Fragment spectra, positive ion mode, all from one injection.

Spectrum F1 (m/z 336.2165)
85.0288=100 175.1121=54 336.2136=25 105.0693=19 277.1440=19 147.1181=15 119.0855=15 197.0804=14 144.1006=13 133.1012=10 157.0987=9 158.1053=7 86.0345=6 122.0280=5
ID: Ion C19H30NO4+, likely [M+H]+ of C19H29NO4; structure open. Likely class: Fatty Acyls. Estimated probability 0.72. RT 258 s.
Peak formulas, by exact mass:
85.0288 = C4H5O2+
105.0693 = C8H9+
119.0855 = C9H11+
133.1012 = C10H13+
144.1006 = C7H14NO2+ loss of C12H16O2
175.1121 = C12H15O+ loss of C7H15NO3
197.0804 = C10H13O4+ loss of C9H17N
336.2136 = precursor

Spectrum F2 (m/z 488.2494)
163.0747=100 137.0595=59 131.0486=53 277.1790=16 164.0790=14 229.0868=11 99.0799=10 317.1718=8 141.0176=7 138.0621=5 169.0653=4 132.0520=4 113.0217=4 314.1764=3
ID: [M+NH4]+ of C23H34O10; a weak lead is CCCCCC(O)CC(=O)CCc1ccc(OC2OC(C(=O)O)C(O)C(O)C2O)c(OC)c1 or something close to it. Likely class: Fatty Acyls. A better scan would help confirm this. Estimated probability 0.52. RT 257 s.
Peak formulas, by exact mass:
99.0799 = C6H11O+
131.0486 = C9H7O+
137.0595 = C8H9O2+
141.0176 = C6H5O4+
163.0747 = C10H11O2+
169.0653 = C12H9O+
277.1790 = C17H25O3+
Ranked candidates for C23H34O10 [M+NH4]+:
0.14 CCCCCC(O)CC(=O)CCc1ccc(OC2OC(C(=O)O)C(O)C(O)C2O)c(OC)c1
0.86 none of these

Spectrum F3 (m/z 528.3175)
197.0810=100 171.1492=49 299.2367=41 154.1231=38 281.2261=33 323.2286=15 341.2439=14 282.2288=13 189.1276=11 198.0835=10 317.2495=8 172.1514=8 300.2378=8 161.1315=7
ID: Ion formula probably C27H46NO9+. A better scan would help confirm this. Estimated probability 0.74. RT 259 s.
Peak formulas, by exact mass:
154.1231 = C9H16NO+
161.1315 = C12H17+
189.1276 = C13H17O+
197.0810 = C10H13O4+
281.2261 = C21H29+
299.2367 = C21H31O+

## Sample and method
Source: Homo sapiens
Acquired on: maXis
Preparation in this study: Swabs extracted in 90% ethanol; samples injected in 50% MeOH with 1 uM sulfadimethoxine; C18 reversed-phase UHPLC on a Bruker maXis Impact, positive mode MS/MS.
Sample: treatment: after probiotic supplement; method: C18 RP-UHPLC, positive, Bruker maXis Impact; clinical group: pregnant; material: urine
Data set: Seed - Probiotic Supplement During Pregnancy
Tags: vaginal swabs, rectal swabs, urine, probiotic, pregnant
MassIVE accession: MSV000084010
